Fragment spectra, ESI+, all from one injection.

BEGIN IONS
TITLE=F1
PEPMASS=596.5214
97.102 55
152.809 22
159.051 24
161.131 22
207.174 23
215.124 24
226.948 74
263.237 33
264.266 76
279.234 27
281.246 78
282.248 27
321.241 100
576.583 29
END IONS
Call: Best ion formula, uncertain: C36H70NO5+. This ion alone may not settle the call. RT = 529 s.
Peak formulas, by exact mass: 97.102: C7H13+; 161.131: C12H17+; 207.174: C14H23O+; 263.237: C18H31O+; 264.266: C18H34N+; 281.246: C18H33O2+; 321.241: C20H33O3+

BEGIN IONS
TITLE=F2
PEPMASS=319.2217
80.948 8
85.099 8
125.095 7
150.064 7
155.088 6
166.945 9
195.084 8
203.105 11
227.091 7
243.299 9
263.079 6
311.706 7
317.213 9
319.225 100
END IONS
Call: Best ion formula, uncertain: C18H32NaO3+. This scan alone may not settle the call. RT = 346 s

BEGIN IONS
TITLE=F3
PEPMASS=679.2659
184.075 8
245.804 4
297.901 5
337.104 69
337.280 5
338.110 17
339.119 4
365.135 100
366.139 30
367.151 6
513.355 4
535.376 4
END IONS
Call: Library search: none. No formula scored well. RT = 400 s

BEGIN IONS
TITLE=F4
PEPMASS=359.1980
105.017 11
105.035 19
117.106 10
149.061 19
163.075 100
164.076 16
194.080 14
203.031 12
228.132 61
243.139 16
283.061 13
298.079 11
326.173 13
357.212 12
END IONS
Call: Best ion formula, uncertain: C20H27N2O4+. This scan alone may not settle the call. RT = 129 s.
Peak formulas, by exact mass: 105.017: C3H5O4+; 105.035: C7H5O+; 149.061: C9H9O2+; 163.075: C10H11O2+; 194.080: C10H12NO3+; 243.139: C16H19O2+

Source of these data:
Organism: Homo sapiens
Acquired on: impact
Clinical group: healthy
Method: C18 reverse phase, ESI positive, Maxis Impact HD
Extract: ethanol-water (9:1)
Material: feces
Time: day 2
Project: Malawi Legume Study
